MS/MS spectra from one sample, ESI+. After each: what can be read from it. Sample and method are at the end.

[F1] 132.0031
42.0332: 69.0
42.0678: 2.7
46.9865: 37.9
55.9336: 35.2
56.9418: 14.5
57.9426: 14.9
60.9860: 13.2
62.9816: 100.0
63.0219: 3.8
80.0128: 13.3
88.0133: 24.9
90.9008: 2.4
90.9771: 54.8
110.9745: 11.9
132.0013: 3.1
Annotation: Reads as inorganic or metal-containing ion. It comes off at 0.4 min.

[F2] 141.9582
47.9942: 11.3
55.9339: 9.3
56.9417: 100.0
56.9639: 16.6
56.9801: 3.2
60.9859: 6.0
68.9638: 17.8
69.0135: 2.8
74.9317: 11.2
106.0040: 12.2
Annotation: Reads as inorganic or metal-containing ion. It comes off at 0.4 min.

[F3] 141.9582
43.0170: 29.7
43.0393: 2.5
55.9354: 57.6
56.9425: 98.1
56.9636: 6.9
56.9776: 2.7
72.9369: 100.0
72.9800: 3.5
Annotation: Reads as inorganic or metal-containing ion. It comes off at 0.4 min.

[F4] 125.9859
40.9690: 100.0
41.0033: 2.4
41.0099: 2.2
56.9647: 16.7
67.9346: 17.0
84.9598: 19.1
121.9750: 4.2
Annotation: Reads as inorganic or metal-containing ion. It comes off at 0.4 min.

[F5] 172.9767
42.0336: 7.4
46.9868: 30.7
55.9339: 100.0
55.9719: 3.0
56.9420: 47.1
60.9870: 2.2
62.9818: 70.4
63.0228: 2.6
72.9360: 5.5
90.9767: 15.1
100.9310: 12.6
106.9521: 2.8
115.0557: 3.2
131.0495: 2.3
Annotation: Reads as inorganic or metal-containing ion. It comes off at 0.4 min.

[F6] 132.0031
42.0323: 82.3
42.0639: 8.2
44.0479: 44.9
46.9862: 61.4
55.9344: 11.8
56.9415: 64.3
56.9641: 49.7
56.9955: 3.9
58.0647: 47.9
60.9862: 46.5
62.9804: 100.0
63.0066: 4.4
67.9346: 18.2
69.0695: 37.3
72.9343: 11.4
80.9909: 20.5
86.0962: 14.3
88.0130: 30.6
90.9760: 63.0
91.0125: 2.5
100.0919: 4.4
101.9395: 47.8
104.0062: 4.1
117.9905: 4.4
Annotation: Likely salt cluster ion: C3H4NO2Na2+. This scan alone may not settle the call. It comes off at 0.4 min.

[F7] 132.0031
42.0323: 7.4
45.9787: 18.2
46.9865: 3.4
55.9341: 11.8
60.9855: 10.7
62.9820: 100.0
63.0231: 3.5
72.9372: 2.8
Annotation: Reads as inorganic or metal-containing ion. It comes off at 0.4 min.

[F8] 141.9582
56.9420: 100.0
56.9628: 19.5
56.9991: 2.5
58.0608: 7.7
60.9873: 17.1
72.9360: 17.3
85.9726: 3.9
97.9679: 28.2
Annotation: Reads as inorganic or metal-containing ion. It comes off at 0.4 min.

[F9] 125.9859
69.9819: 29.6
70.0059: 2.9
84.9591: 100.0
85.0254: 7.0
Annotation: Likely calcium adduct ion: CaC3H4NO2+. This scan alone may not settle the call. It comes off at 0.4 min.

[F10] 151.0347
66.0184: 42.8
68.9818: 35.6
110.0086: 100.0 <CH4NO5+ loss of C2H3N>
Annotation: Ion formula probably C3H7N2O5+. This ion alone may not settle the call. It comes off at 0.4 min.

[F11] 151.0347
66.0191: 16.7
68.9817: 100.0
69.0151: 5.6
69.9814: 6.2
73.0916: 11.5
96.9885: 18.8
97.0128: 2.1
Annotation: Ion formula probably C3H7N2O5+. This ion alone may not settle the call. Much of the strong signal is not assigned to this ion. It comes off at 0.4 min.

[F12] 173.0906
44.0492: 13.3 <C2H6N+>
57.0693: 5.2 <C4H9+>
58.0642: 28.6 <C3H8N+>
59.0489: 6.5 <C3H7O+>
70.0646: 30.1 <C4H8N+>
72.0441: 3.2
84.0438: 5.1 <C4H6NO+ loss of C3H7NO2>
84.0803: 15.1 <C5H10N+ loss of C2H3NO3>
87.0547: 39.3 <C3H7N2O+ loss of C4H6O2>
101.9376: 2.7
110.0587: 4.0 <C6H8NO+ loss of CH5NO2>
112.0736: 2.7
114.0538: 35.3 <C5H8NO2+ loss of C2H5NO>
127.0861: 21.4 <C6H11N2O+ loss of CH2O2>
128.0697: 32.3 <C6H10NO2+ loss of CH3NO>
131.9274: 2.1
132.0031: 3.8
132.1013: 2.9
156.0652: 100.0 <C7H10NO3+ loss of NH3>
173.0912: 80.2 <precursor>
Annotation: C7H13N2O3+; most likely C7H12N2O3 as [M+H]+. No structure assigned. It comes off at 0.5 min.

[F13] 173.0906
41.0385: 9.3 <C3H5+>
42.0328: 20.7 <C2H4N+>
43.0185: 16.9 <C2H3O+>
44.0122: 5.5 <CH2NO+>
44.0485: 11.8 <C2H6N+>
56.0578: 10.1
57.0697: 10.6 <C4H9+>
58.0647: 35.1 <C3H8N+>
59.0484: 22.5 <C3H7O+>
68.0498: 44.7 <C4H6N+>
68.0736: 4.0
70.0285: 24.3 <C3H4NO+>
70.0643: 100.0 <C4H8N+>
72.0434: 4.3 <C3H6NO+>
74.0219: 7.2
84.0440: 28.6 <C4H6NO+ loss of C3H7NO2>
84.0797: 93.8 <C5H10N+ loss of C2H3NO3>
84.1140: 2.4
86.0597: 11.5 <C4H8NO+ loss of C3H5NO2>
87.0440: 7.1 <C4H7O2+ loss of C3H6N2O>
87.0537: 49.1
87.0993: 2.0
90.9009: 5.0
99.0060: 12.0
110.0595: 21.3 <C6H8NO+ loss of CH5NO2>
112.0750: 3.2
114.0537: 38.2 <C5H8NO2+ loss of C2H5NO>
127.0861: 15.9 <C6H11N2O+ loss of CH2O2>
128.0699: 84.9 <C6H10NO2+ loss of CH3NO>
128.1149: 2.0
131.9316: 3.5
156.0636: 11.1
Annotation: C7H13N2O3+; most likely C7H12N2O3 as [M+H]+. No structure assigned. This scan alone may not settle the call. It comes off at 0.5 min.

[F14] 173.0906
41.0369: 13.5
41.9285: 2.5
42.0329: 38.0 <C2H4N+>
43.0529: 4.7
44.0495: 26.9 <C2H6N+>
55.9336: 3.8
57.0685: 16.9
58.0636: 42.0
59.0488: 82.9 <C3H7O+>
59.0802: 3.3
68.0493: 36.7 <C4H6N+>
69.0559: 11.3
70.0272: 20.6
70.0645: 60.2 <C4H8N+>
70.1038: 2.1
84.0411: 8.8
84.0798: 100.0 <C5H10N+ loss of C2H3NO3>
86.0578: 4.5
87.0534: 29.1
90.9787: 18.2
96.0445: 15.0 <C5H6NO+ loss of C2H7NO2>
96.0638: 3.3
96.9581: 2.2
99.0083: 17.4 <C4H3O3+ loss of C3H10N2>
110.0600: 45.8 <C6H8NO+ loss of CH5NO2>
110.1153: 2.5
112.0737: 19.1
112.9523: 15.7
114.0545: 92.2 <C5H8NO2+ loss of C2H5NO>
114.1115: 2.3
128.0700: 93.6 <C6H10NO2+ loss of CH3NO>
128.1201: 2.5
131.9261: 6.0
138.0527: 15.9
156.0634: 8.3
Annotation: C7H13N2O3+; most likely C7H12N2O3 as [M+H]+. No structure assigned. This scan alone may not settle the call. It comes off at 0.5 min.

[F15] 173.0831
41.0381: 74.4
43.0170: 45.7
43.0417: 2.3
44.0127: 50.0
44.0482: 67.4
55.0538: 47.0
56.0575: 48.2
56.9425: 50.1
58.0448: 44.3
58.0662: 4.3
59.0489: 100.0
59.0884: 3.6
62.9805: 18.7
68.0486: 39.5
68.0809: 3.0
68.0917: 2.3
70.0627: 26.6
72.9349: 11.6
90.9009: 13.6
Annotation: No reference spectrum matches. No formula scored well. Fragments with one fitting formula: 55.0538 C4H7+, 44.0482 C2H6N+, 41.0381 C3H5+. It comes off at 0.6 min.

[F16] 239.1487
45.0328: 100.0 <C2H5O+>
45.0664: 2.8
60.0522: 2.2
85.9895: 14.1
89.0582: 2.9
90.0626: 13.1
116.0303: 13.6
136.0220: 10.1
138.9696: 5.3
139.1086: 7.3
142.9751: 14.0
143.0149: 4.1
152.0693: 12.8
152.0922: 2.4
157.0155: 13.6
188.0164: 3.0
Annotation: [M+H]+ of C10H22O6; best candidate, uncertain: pentaethylene glycol, OCCOCCOCCOCCOCCO. Likely class: Organooxygen compounds. This scan alone may not settle the call. It comes off at 0.6 min.
Ranked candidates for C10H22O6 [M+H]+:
- pentaethylene glycol, OCCOCCOCCOCCOCCO, p=61%
- something else, p=39%

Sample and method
Organism or sample type: Thapsia garganica
Preparation in this study: Tissues snap frozen, stored at -20C, extracted and analysed by LC-MS on an Agilent 6545 Q-TOF.
Dataset: Thapsia Chemical Defense
Keywords: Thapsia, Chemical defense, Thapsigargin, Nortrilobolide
